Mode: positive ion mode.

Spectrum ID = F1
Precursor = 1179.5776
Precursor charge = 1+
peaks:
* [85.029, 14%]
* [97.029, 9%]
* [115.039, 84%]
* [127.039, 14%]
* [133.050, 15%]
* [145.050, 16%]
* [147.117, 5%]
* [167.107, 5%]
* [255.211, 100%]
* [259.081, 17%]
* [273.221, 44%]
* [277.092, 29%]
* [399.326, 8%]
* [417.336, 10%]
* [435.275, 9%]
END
Fragments: 277.092 C11H17O8+, 273.221 C19H29O+, 255.211 C19H27+, 115.039 C5H7O3+. Tentatively CC1CCC2(OC1)OC1CC3C4CCC5CC(OC6OC(CO)C(OC7OC(CO)C(O)C(OC8OC(CO)C(O)C(O)C8O)C7OC7OC(CO)C(O)C(O)C7OC7OCC(O)C(O)C7O)C(O)C6O)CCC5(C)C4CCC3(C)C1C2C or a related isomer (C56H92O27, [M+H-H2O]+). Likely class: Steroids and steroid derivatives. RT = 4.8 min

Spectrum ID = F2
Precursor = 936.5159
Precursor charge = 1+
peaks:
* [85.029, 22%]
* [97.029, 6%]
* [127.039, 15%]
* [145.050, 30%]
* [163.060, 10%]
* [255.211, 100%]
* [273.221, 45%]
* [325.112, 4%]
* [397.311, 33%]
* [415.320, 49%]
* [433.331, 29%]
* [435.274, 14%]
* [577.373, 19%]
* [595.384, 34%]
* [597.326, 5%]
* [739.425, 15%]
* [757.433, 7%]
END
Tentatively C=C(CCC1(O)OC2CC3C4CCC5CC(OC6OC(CO)C(O)C(O)C6OC6OC(CO)C(O)C(O)C6O)CCC5(C)C4CCC3(C)C2C1C)COC1OC(CO)C(O)C(O)C1O or a related isomer (C45H74O19, [M+NH4]+). Likely class: Steroids and steroid derivatives. RT = 5.1 min

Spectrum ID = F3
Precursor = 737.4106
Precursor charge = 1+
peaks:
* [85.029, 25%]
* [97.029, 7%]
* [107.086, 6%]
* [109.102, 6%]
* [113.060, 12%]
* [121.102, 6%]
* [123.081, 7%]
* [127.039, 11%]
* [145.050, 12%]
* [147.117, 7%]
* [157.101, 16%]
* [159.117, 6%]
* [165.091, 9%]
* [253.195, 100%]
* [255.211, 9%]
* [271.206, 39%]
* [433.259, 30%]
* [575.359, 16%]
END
Precursor loses C6H10O5 to 575.359. Main product ions: 271.206 C19H27O+, 253.195 C19H25+. C39H61O13+; most likely C39H60O13 as [M+H]+. No structure assigned. Likely class: Steroids and steroid derivatives. RT = 5.2 min

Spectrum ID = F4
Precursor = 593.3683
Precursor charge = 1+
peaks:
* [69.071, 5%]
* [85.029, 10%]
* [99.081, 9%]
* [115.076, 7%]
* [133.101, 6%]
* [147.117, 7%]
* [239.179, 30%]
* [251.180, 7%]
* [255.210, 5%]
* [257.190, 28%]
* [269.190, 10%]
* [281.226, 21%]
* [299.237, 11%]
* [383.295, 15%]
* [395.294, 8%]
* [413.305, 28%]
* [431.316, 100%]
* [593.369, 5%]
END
Precursor loses C6H10O5 to 431.316, C6H12O6 to 413.305. Assigned ions: 431.316 C27H43O4+, 239.179 C18H23+. C33H53O9+; most likely C33H52O9 as [M+H]+. No structure assigned. RT = 5.2 min

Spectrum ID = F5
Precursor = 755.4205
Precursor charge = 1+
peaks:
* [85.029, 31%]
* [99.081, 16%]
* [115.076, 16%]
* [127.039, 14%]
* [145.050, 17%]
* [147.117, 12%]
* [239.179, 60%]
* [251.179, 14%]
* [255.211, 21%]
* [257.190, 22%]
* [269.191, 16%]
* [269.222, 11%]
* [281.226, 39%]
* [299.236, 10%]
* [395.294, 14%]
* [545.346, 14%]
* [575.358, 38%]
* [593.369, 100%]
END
Precursor loses C6H10O5 to 593.369, C6H12O6 to 575.358. Fragments: 593.369 C33H53O9+, 281.226 C21H29+, 239.179 C18H23+. C39H63O14+; most likely C39H62O14 as [M+H]+. No structure assigned. RT = 5.4 min

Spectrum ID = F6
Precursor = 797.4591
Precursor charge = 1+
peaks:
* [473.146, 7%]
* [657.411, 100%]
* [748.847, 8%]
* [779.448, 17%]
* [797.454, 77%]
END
Precursor loses H2O to 779.448. Best ion formula, uncertain: C42H67O14+. What was isolated is the M+2 isotope of that ion. RT = 6.1 min

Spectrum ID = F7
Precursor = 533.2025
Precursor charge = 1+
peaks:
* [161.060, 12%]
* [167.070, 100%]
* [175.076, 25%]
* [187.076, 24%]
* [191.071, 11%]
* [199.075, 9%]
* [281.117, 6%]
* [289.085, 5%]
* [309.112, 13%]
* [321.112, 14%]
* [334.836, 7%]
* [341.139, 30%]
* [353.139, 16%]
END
Precursor loses C6H12O6 to 353.139. Fragment formulas: 341.139 C20H21O5+, 175.076 C11H11O2+, 167.070 C9H11O3+. Tentatively COc1cc(C2Oc3c(OC)cc(C=CCO)cc3C2COC2OC(CO)C(O)C(O)C2O)cc(OC)c1O or a related isomer (C27H34O12, [M+H-H2O]+). Likely class: 2-arylbenzofuran flavonoids. RT = 6.5 min

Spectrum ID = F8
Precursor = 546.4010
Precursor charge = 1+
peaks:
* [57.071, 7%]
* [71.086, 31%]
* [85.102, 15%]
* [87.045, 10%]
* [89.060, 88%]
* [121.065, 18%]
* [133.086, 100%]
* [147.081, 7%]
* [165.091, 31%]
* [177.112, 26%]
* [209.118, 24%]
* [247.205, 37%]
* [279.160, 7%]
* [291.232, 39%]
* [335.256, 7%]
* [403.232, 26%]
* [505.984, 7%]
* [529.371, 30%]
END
Fragment formulas: 291.232 C19H31O2+, 247.205 C17H27O+. Tentatively CCCCCCCCCc1ccc(OCCOCCOCCOCCOCCOCCOCCO)cc1 or a related isomer (C29H52O8, [M+NH4]+). Likely class: Benzene and substituted derivatives. RT = 7.3 min.
Structure candidates for C29H52O8 [M+NH4]+, most likely first: CCCCCCCCCc1ccc(OCCOCCOCCOCCOCCOCCOCCO)cc1, p=22%; CCCCCCC(C)(C)c1ccc(OCCOCCOCCOCCOCCOCCOCCO)cc1, p=18%; none of these, p=60%

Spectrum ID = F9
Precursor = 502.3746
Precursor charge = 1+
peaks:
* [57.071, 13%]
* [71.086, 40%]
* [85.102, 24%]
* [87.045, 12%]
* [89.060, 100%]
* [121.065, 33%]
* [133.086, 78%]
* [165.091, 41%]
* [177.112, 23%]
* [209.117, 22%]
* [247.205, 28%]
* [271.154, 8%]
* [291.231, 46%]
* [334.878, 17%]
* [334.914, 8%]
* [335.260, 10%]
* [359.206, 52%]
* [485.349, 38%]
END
Precursor loses NH3 to 485.349. Fragments: 359.206 C18H31O7+, 165.091 C10H13O2+, 71.086 C5H11+. Tentatively CCCCCCCCCc1ccc(OCCOCCOCCOCCOCCOCCO)cc1 or a related isomer (C27H48O7, [M+NH4]+). Likely class: Benzene and substituted derivatives. RT = 7.4 min.
Structure candidates for C27H48O7 [M+NH4]+, most likely first: CCCCCCC(C)(C)c1ccc(OCCOCCOCCOCCOCCOCCO)cc1, p=21%; CCCCCCCCCc1ccc(OCCOCCOCCOCCOCCOCCO)cc1, p=14%; none of these, p=65%

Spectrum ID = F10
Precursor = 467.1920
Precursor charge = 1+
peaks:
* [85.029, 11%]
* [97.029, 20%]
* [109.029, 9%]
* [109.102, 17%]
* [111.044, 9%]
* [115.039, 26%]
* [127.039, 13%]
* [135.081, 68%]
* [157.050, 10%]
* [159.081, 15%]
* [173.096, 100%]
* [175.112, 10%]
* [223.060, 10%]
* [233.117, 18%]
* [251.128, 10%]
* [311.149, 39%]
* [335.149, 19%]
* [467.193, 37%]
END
Precursor loses C5H8O4 to 335.149. Best ion formula, uncertain: C23H31O10+. This scan alone may not settle the call. RT = 7.4 min

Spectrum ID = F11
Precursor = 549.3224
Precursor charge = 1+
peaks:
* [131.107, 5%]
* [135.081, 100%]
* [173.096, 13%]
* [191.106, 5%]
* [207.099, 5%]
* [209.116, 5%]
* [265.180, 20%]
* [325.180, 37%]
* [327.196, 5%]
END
Peaks explained: 325.180 C21H25O3+, 265.180 C16H25O3+, 135.081 C9H11O+. Best ion formula, uncertain: C34H45O6+. RT = 7.5 min

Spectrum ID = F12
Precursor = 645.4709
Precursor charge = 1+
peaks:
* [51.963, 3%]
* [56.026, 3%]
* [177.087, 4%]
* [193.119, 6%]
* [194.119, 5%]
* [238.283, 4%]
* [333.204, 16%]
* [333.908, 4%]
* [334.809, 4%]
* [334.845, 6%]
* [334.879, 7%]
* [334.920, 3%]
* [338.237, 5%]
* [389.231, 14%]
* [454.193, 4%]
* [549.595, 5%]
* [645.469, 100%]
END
Assigned ions: 389.231 C21H34NaO5+, 333.204 C18H30NaO4+. Best ion formula, uncertain: C37H66NaO7+. RT = 7.6 min

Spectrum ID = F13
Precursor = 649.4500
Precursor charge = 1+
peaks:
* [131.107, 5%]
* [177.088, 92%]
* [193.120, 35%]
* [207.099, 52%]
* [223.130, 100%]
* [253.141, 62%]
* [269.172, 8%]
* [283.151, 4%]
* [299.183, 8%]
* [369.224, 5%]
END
Best ion formula, uncertain: C32H66NaO11+. This ion alone may not settle the call. RT = 7.6 min

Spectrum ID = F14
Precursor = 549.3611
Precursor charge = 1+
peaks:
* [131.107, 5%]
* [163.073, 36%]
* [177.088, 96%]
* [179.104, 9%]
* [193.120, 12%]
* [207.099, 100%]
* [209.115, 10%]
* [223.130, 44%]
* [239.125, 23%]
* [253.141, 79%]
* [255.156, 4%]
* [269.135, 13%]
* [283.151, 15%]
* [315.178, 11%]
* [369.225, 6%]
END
Ranked ion formulas (unconfirmed): C26H54NaO10+ 0.16. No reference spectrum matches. RT = 7.6 min

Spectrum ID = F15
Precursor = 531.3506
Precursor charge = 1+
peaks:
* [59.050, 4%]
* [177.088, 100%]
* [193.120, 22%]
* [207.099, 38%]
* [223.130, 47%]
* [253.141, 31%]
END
Ranked ion formulas (unconfirmed): C26H52NaO9+ 0.32. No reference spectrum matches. RT = 7.6 min

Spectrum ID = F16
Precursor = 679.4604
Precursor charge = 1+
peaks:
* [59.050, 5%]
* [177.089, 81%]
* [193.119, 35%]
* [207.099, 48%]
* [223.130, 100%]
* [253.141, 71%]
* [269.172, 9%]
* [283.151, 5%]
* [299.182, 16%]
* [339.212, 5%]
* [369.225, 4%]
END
Likely PPG (11), CC(O)COC(C)COC(C)COC(C)COC(C)COC(C)COC(C)COC(C)COC(C)COC(C)COC(C)CO (C33H68O12, [M+Na]+). Likely class: Organooxygen compounds. This ion alone may not settle the call. RT = 7.8 min

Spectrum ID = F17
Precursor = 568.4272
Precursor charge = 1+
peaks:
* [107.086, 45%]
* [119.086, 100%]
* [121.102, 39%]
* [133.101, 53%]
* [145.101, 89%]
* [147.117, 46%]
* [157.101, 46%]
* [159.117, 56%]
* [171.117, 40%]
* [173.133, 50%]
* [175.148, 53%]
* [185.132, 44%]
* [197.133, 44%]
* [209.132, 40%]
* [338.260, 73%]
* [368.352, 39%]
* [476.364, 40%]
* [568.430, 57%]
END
Fragments with one fitting formula: 173.133 C13H17+, 159.117 C12H15+, 157.101 C12H13+, 147.117 C11H15+, 145.101 C11H13+, 133.101 C10H13+, 119.086 C9H11+, 107.086 C8H11+. Ranked ion formulas (unconfirmed): C36H59NO2P+ 0.14. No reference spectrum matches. RT = 7.8 min

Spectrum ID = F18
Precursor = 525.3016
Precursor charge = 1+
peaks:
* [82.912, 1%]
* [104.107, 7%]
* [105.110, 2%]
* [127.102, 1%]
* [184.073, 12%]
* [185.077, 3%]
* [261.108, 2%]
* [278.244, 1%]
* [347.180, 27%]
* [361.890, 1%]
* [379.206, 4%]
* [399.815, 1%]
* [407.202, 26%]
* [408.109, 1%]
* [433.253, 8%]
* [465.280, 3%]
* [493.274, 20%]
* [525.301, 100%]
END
Precursor loses CH4O to 493.274, C2H4O2 to 465.280. Fragments with one fitting formula: 104.107 C5H14NO+. Often a marker: 104.107 (choline); isomers are possible. Ranked ion formulas (unconfirmed): C23H45N2O11+ 0.24. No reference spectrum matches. RT = 8.0 min

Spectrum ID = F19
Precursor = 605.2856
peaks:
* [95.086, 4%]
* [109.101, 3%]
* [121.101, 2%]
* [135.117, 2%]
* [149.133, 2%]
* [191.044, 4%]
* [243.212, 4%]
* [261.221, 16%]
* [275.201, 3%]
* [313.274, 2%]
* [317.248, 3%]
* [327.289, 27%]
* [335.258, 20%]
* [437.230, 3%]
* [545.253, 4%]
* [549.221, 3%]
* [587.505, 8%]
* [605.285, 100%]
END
C30H47NaO9P+; most likely C30H47O9P as [M+Na]+. No structure assigned. This ion alone may not settle the call. RT = 8.0 min

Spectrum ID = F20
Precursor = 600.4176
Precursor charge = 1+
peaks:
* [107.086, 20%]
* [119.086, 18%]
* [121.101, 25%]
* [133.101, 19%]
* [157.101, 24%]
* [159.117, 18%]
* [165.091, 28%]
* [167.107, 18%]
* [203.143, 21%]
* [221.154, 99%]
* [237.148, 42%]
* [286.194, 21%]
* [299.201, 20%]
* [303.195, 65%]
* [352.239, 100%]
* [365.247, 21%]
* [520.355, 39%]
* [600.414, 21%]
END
Fragments with one fitting formula: 159.117 C12H15+, 157.101 C12H13+, 133.101 C10H13+, 121.101 C9H13+, 119.086 C9H11+, 107.086 C8H11+. Ranked ion formulas (unconfirmed): C36H59NO4P+ 0.23. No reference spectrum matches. RT = 8.1 min

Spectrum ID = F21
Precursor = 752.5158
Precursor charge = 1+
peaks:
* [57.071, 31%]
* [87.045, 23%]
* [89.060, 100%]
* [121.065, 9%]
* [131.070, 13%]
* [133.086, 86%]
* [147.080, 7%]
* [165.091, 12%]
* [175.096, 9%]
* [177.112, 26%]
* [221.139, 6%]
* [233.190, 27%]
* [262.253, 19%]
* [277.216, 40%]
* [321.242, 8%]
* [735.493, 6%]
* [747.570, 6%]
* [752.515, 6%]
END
Likely CC(C)(C)CC(C)(C)c1ccc(OCCOCCOCCOCCOCCOCCOCCOCCOCCOCCOCCOCCO)cc1 (C38H70O13, [M+NH4]+). Likely class: Benzene and substituted derivatives. RT = 8.1 min.
Structure candidates for C38H70O13 [M+NH4]+, most likely first: CC(C)(C)CC(C)(C)c1ccc(OCCOCCOCCOCCOCCOCCOCCOCCOCCOCCOCCOCCO)cc1, p=73%; CCCCCCCCc1ccc(OCCOCCOCCOCCOCCOCCOCCOCCOCCOCCOCCOCCO)cc1, p=4%; none of these, p=23%

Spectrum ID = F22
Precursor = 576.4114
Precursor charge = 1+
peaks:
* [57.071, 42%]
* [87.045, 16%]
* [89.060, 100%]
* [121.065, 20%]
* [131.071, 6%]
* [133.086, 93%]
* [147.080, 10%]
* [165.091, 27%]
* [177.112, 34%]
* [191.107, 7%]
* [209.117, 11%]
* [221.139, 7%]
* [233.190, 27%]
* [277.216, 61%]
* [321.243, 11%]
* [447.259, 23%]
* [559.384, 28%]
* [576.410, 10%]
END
Precursor loses NH3 to 559.384. Fragments: 133.086 C6H13O3+, 89.060 C4H9O2+. [M+NH4]+ of C30H54O9; best candidate, uncertain: Anapoe-X-114, CC(C)(C)CC(C)(C)c1ccc(OCCOCCOCCOCCOCCOCCOCCOCCO)cc1. RT = 8.2 min.
Structure candidates for C30H54O9 [M+NH4]+, most likely first: Anapoe-X-114, CC(C)(C)CC(C)(C)c1ccc(OCCOCCOCCOCCOCCOCCOCCOCCO)cc1, p=54%; CCCCCCCCc1ccc(OCCOCCOCCOCCOCCOCCOCCOCCO)cc1, p=11%; none of these, p=35%

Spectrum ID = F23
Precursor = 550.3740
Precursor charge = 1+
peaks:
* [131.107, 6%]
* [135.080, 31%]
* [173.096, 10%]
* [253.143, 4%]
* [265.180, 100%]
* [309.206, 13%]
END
Peaks explained: 265.180 C16H25O3+, 135.080 C9H11O+. [M+NH4]+ of C31H48O7; best candidate, uncertain: CCCCOCCOCC(O)COc1ccc(C(C)(C)c2ccc(OCC(O)COCCCC)cc2)cc1. Likely class: Benzene and substituted derivatives. RT = 8.4 min.
Structure candidates for C31H48O7 [M+NH4]+, most likely first: CCCCOCCOCC(O)COc1ccc(C(C)(C)c2ccc(OCC(O)COCCCC)cc2)cc1, p=65%; CC(C)COCCOCC(O)COc1ccc(C(C)(C)c2ccc(OCC(O)COCC(C)C)cc2)cc1 (in silico), p=3%; none of these, p=32%

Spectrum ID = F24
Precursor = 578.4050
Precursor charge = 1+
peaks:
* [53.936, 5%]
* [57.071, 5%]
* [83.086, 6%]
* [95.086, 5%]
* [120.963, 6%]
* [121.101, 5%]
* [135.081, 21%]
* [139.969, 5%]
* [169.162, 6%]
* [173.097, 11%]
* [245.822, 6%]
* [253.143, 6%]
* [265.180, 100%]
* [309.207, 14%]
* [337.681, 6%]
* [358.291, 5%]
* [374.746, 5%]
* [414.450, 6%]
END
Main product ions: 309.207 C18H29O4+, 265.180 C16H25O3+, 253.143 C14H21O4+, 173.097 C12H13O+, 135.081 C9H11O+, 83.086 C6H11+. C33H56NO7+; most likely C33H52O7 as [M+NH4]+. No structure assigned. Likely class: Benzene and substituted derivatives. RT = 8.4 min

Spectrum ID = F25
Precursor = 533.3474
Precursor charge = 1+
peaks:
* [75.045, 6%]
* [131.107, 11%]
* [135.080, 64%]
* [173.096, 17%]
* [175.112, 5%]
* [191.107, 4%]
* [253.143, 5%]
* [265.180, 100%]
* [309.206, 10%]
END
Main product ions: 309.206 C18H29O4+, 265.180 C16H25O3+, 173.096 C12H13O+, 135.080 C9H11O+, 131.107 C7H15O2+, 75.045 C3H7O2+. Likely CCCCOCCOCC(O)COc1ccc(C(C)(C)c2ccc(OCC(O)COCCCC)cc2)cc1 (C31H48O7, [M+H]+). Likely class: Benzene and substituted derivatives. RT = 8.4 min.
Structure candidates for C31H48O7 [M+H]+, most likely first: CCCCOCCOCC(O)COc1ccc(C(C)(C)c2ccc(OCC(O)COCCCC)cc2)cc1, p=74%; none of these, p=26%

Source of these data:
Species: Gaultheria procumbens
MS platform: Orbitrap Fusion
Study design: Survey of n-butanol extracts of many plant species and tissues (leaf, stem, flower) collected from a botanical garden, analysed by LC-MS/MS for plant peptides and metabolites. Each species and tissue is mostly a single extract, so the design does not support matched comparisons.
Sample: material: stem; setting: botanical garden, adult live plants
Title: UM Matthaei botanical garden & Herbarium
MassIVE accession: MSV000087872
